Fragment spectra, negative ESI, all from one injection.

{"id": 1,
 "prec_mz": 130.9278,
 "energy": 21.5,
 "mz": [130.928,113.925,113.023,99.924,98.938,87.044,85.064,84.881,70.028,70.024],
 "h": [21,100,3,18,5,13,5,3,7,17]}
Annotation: Likely inorganic or metal-containing ion. RT = 593 s

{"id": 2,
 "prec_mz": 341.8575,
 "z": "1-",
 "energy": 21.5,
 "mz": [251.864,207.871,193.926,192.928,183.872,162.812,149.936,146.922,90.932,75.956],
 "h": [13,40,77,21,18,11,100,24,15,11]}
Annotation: Likely inorganic or metal-containing ion. RT = 595 s

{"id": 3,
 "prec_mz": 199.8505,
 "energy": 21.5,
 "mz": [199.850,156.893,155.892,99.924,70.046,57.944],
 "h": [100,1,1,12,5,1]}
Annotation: Likely inorganic or metal-containing ion. RT = 594 s

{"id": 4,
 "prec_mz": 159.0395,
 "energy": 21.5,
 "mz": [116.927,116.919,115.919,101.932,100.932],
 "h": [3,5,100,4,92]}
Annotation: Likely inorganic or metal-containing ion. The spectrum may be mixed. RT = 592 s

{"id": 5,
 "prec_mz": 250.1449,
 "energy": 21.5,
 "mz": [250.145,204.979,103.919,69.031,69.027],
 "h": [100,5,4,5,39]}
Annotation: Likely inorganic or metal-containing ion. A better scan would help confirm this. RT = 594 s

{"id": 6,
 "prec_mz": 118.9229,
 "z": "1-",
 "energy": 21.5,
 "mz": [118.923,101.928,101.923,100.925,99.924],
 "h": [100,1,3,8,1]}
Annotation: Likely inorganic or metal-containing ion. RT = 597 s

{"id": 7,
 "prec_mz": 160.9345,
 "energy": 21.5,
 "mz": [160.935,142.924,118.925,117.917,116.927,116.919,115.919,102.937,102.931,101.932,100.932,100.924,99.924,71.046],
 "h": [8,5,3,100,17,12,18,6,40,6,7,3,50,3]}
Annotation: Likely inorganic or metal-containing ion. The spectrum may be mixed. RT = 593 s

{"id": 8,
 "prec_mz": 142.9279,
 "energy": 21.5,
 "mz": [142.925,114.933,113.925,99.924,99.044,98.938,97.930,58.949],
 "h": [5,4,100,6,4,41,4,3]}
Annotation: Likely inorganic or metal-containing ion. RT = 597 s

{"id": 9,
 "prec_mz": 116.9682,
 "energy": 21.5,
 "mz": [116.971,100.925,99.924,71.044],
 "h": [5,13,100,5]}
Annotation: Likely inorganic or metal-containing ion. A better scan would help confirm this. The spectrum may be mixed. RT = 592 s

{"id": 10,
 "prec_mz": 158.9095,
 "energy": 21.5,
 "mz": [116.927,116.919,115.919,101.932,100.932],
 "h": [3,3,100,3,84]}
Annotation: Likely inorganic or metal-containing ion. The spectrum may be mixed. RT = 590 s

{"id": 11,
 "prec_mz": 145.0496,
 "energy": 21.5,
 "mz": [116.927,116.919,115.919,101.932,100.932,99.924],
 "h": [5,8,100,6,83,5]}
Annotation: Likely inorganic or metal-containing ion. The spectrum may be mixed. RT = 597 s

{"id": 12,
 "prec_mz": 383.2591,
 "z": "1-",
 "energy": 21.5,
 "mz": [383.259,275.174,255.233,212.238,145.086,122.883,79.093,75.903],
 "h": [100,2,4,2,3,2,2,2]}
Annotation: Ion formula probably C25H35O3-. A better scan would help confirm this. RT = 596 s

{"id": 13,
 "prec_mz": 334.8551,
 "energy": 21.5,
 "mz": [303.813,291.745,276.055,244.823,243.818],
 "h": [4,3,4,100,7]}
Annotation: Likely inorganic or metal-containing ion. RT = 593 s

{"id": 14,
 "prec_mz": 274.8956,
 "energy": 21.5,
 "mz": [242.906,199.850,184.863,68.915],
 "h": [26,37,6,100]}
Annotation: Likely inorganic or metal-containing ion. RT = 597 s

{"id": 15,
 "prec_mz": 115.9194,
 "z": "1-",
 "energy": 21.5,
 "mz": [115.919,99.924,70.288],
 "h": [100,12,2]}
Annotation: Likely inorganic or metal-containing ion. A better scan would help confirm this. RT = 588 s

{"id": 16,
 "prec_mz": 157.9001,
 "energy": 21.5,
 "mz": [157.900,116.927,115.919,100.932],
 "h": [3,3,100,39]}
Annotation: Likely inorganic or metal-containing ion. RT = 590 s

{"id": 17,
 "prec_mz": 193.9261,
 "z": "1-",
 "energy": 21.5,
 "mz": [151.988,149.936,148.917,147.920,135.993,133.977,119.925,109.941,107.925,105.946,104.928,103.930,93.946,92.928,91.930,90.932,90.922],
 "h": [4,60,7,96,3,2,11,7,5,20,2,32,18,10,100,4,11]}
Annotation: Likely inorganic or metal-containing ion. RT = 595 s

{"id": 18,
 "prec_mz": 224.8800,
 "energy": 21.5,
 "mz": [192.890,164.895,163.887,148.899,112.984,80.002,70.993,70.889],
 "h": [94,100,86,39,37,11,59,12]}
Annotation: Likely inorganic or metal-containing ion. RT = 588 s

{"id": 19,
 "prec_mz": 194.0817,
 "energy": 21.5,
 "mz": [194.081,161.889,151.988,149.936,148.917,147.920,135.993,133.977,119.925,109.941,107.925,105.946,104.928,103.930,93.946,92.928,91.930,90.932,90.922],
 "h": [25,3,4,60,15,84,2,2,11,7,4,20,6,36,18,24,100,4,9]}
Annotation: Likely inorganic or metal-containing ion. The spectrum may be mixed. RT = 590 s

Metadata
Sample origin: Solanum lycopersicum
MS platform: Thermo Q Exactive Plus Orbitrap
Preparation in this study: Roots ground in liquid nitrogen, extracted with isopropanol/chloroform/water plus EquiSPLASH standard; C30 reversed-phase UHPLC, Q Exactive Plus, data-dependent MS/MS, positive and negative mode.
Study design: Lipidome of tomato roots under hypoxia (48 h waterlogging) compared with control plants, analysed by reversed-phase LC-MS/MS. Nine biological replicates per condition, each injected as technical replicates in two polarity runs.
This injection: method: C30 reversed phase, negative mode; strain: Moneymaker; extract: isopropanol/chloroform/methanol lipid extraction; material: roots; treatment: control (no waterlogging)
Data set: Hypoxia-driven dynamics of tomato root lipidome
